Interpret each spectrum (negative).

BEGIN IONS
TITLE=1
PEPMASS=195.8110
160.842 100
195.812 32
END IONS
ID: Likely inorganic or metal-containing ion. This scan alone may not settle the call. Estimated probability 0.78. RT 7.4 min. Collision energy 77.

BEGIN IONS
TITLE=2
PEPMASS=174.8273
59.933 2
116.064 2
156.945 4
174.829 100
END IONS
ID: Likely inorganic or metal-containing ion. This scan alone may not settle the call. Estimated probability 0.78. RT 7.4 min. Collision energy 77.

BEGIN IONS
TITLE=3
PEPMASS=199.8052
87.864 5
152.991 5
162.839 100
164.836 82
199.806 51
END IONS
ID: Likely inorganic or metal-containing ion. Estimated probability 0.65. RT 7.4 min. Collision energy 77.

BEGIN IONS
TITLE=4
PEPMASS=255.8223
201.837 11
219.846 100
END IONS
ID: Likely inorganic or metal-containing ion. This scan alone may not settle the call. Estimated probability 0.78. RT 7.4 min. Collision energy 77.

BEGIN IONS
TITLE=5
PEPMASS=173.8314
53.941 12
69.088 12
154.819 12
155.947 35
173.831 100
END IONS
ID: Likely inorganic or metal-containing ion. Estimated probability 0.65. RT 7.4 min. Collision energy 77.

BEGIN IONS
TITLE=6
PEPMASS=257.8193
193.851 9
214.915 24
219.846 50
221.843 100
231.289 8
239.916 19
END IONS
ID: Likely inorganic or metal-containing ion. Estimated probability 0.80. RT 7.4 min. Collision energy 77.

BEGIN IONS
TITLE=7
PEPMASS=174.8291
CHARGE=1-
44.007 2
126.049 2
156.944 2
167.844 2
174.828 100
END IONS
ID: Likely inorganic or metal-containing ion. This scan alone may not settle the call. Estimated probability 0.78. RT 7.4 min. Collision energy 77.

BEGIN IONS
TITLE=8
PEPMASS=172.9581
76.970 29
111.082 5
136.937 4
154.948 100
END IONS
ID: Likely inorganic or metal-containing ion. This scan alone may not settle the call. Estimated probability 0.78. The spectrum may be mixed. RT 7.4 min. Collision energy 77.

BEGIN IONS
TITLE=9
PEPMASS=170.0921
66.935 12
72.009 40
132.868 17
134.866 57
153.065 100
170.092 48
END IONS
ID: Precursor loses NH3 to 153.065. RT 7.4 min. Collision energy 77.

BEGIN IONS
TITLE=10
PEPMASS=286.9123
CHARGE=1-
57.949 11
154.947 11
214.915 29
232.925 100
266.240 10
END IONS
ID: Formula candidates: C10H5BrClO3-, score 0.12. RT 7.4 min. Collision energy 77.

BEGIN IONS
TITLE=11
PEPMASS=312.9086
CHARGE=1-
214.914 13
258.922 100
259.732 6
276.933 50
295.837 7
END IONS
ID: Likely silver adduct ion: AgC8H4N3O2S-. Estimated probability 0.55. RT 7.4 min. Collision energy 77.

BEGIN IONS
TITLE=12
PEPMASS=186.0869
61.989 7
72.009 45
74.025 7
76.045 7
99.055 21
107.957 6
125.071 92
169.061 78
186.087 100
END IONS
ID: Precursor loses NH3 to 169.061. RT 7.4 min. Collision energy 77.

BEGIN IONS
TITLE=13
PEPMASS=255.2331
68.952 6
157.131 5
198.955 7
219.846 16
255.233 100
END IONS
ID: The ion is C16H31O2-. RT 7.4 min. Collision energy 77.

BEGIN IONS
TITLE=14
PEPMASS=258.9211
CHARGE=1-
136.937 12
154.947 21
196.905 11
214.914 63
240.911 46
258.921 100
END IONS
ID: Likely inorganic or metal-containing ion. Estimated probability 0.80. RT 7.4 min. Collision energy 77.

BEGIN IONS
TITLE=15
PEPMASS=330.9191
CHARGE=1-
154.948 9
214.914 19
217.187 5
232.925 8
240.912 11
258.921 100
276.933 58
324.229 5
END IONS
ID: Likely inorganic or metal-containing ion. Estimated probability 0.80. RT 7.4 min. Collision energy 77.

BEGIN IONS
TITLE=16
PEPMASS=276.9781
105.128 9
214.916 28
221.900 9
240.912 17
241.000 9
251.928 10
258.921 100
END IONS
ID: Likely inorganic or metal-containing ion. Estimated probability 0.80. RT 7.4 min. Collision energy 77.

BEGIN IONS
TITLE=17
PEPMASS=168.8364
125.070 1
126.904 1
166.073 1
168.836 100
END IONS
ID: Likely inorganic or metal-containing ion. This scan alone may not settle the call. Estimated probability 0.78. RT 7.5 min. Collision energy 77.

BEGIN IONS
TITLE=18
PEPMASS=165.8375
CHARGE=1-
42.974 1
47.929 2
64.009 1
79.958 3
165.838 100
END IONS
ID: Likely inorganic or metal-containing ion. Estimated probability 0.65. RT 7.5 min. Collision energy 77.

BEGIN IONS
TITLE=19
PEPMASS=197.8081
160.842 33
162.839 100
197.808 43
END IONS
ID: Likely inorganic or metal-containing ion. This scan alone may not settle the call. Estimated probability 0.78. RT 7.5 min. Collision energy 77.

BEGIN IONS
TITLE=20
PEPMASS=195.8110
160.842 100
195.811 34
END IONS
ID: Likely inorganic or metal-containing ion. This scan alone may not settle the call. Estimated probability 0.78. RT 7.5 min. Collision energy 77.

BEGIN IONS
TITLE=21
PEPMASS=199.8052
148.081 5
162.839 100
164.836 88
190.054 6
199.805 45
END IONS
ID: Likely inorganic or metal-containing ion. Estimated probability 0.65. RT 7.5 min. Collision energy 77.

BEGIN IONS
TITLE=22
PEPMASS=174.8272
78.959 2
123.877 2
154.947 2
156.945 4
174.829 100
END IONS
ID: Likely inorganic or metal-containing ion. Estimated probability 0.65. RT 7.5 min. Collision energy 77.

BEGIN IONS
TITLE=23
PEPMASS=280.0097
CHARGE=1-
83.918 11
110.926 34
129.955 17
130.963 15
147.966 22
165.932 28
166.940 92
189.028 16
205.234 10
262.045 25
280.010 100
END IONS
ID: Likely inorganic or metal-containing ion. Estimated probability 0.80. RT 7.5 min. Collision energy 77.

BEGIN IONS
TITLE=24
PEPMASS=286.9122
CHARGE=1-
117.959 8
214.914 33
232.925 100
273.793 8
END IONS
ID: Likely inorganic or metal-containing ion. Estimated probability 0.65. RT 7.5 min. Collision energy 77.

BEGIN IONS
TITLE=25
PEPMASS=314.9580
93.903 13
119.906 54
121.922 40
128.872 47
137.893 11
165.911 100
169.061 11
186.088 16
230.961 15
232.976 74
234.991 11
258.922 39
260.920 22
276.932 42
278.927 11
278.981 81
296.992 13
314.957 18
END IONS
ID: Likely inorganic or metal-containing ion. Estimated probability 0.80. RT 7.5 min. Collision energy 77.

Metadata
Species: Escherichia coli
Mass spectrometer: Thermo Orbitrap Exploris 240
Treatment: untreated growth control
Strain: clinical isolate
Time: 0 h
Material: bacterial cell pellet
Study: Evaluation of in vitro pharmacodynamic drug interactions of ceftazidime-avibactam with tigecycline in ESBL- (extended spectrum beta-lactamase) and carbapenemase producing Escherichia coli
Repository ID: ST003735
